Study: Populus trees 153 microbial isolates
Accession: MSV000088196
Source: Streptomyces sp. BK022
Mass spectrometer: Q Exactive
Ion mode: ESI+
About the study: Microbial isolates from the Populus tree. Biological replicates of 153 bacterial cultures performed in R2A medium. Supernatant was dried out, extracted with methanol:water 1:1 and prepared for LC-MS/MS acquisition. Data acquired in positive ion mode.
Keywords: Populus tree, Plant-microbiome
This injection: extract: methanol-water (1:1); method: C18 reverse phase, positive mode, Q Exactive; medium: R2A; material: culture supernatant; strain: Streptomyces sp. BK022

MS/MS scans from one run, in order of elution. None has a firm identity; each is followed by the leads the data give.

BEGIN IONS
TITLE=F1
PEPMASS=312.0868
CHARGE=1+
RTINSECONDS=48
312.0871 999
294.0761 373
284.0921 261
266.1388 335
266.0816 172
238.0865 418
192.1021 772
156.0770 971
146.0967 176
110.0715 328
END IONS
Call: Ion formula probably C17H14NO5+.

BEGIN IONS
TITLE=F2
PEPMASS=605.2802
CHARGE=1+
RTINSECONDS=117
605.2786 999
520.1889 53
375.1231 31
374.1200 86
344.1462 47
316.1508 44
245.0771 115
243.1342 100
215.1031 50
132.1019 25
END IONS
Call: Fragments with one fitting formula: 132.1019 C6H14NO2+. No confident formula. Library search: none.

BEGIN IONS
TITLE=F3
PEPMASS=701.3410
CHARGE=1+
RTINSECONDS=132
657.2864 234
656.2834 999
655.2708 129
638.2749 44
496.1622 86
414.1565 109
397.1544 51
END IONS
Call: Losses from the precursor: C2H7N to 656.2834. Formula candidates: C42H48F3N2O2S+ (89% of fragment height). The first would be C42H47F3N2O2S as [M+H]+. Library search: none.

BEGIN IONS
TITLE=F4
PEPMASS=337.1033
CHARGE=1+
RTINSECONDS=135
223.1445 61
208.0607 163 C10H10NO4+ loss of C5H7NO3
192.0373 61
191.0340 999 C10H7O4+ loss of C5H10N2O3
167.1546 57
129.0660 150 C5H9N2O2+
126.0915 104 C7H12NO+
END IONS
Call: Ion formula probably C15H17N2O7+. Estimated probability 0.79.

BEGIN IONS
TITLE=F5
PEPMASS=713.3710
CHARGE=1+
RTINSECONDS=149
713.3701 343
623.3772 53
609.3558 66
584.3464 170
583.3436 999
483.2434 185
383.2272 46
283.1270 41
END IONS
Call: Ion formula probably C30H54N6NaO12+. Another ion of the same compound would help confirm this. Estimated probability 0.68.

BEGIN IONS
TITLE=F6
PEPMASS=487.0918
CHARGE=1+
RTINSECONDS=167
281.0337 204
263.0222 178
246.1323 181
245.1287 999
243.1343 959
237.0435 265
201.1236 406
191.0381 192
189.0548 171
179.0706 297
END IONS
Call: No confident formula. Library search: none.

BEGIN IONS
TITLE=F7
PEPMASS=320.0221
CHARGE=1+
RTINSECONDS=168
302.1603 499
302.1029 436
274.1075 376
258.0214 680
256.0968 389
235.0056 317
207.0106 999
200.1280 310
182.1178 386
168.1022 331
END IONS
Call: No confident formula. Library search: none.

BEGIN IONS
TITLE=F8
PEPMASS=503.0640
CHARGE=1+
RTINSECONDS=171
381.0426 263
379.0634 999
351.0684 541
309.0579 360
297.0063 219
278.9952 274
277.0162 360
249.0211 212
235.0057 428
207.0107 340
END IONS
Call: Likely metal adduct ion. Estimated probability 0.54.

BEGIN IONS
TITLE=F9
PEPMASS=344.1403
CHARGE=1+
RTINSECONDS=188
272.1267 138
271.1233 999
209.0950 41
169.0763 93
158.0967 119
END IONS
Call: Fragments with one fitting formula: 158.0967 C11H12N+. Formula candidates: C21H18N3O2+ (76% of fragment height). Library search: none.

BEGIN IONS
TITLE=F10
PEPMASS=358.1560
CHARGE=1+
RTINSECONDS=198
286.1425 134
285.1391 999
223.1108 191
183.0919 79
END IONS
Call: Formula candidates: C22H20N3O2+ (79% of fragment height); C19H21FN3O3+ (79% of fragment height). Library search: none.

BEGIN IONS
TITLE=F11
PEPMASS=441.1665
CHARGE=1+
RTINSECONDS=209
399.1558 323 C21H23N2O6+ loss of C2H2O
396.1646 97
395.1609 535 C22H23N2O5+ loss of CH2O2
354.1535 161
353.1502 999 C20H21N2O4+ loss of C3H4O3
349.1553 161 C21H21N2O3+ loss of C2H4O4
336.1236 179 C20H18NO4+ loss of C3H7NO3
238.1231 205 C16H16NO+
212.0920 283 C10H14NO4+
136.0759 87 C8H10NO+
END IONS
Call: Ion formula probably C23H25N2O7+. Estimated probability 0.84.

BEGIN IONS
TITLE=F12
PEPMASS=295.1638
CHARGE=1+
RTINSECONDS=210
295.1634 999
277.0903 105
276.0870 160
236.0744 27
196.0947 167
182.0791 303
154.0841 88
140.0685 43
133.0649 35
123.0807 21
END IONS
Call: Fragments with one fitting formula: 123.0807 C8H11O+. No confident formula. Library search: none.

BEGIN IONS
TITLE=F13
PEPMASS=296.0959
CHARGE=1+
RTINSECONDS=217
254.0848 316 C12H16NO3S+ loss of C2H2O
250.0900 190 C13H16NO2S+ loss of CH2O2
237.0585 137 C12H13O3S+ loss of C2H5NO
236.0743 991 C12H14NO2S+ loss of C2H4O2
208.0794 196 C11H14NOS+ loss of C3H4O3
191.0527 311 C11H11OS+ loss of C3H7NO3
190.0687 367 C11H12NS+ loss of C3H6O4
133.0649 999 C9H9O+ loss of C5H9NO3S
130.0501 172 C5H8NO3+ loss of C9H10OS
117.0700 106 C9H9+ loss of C5H9NO4S
END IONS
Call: Likely formula C14H17NO4S ([M+H]+, ion C14H18NO4S+). Estimated probability 0.79.
